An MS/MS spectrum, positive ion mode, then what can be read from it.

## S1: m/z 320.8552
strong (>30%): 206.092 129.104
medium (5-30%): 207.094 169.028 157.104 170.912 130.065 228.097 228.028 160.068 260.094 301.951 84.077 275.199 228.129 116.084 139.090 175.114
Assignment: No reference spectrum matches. Formula: undetermined. Observed at 171 s.

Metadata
Organism listed for the study: Homo sapiens
MS platform: maXis
Preparation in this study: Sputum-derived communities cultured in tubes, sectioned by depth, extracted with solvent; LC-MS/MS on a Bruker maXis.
Material: sputum culture section
Treatment: untreated
Data set: 3D WinCF Tubes
Tags: cystic fibrosis
MassIVE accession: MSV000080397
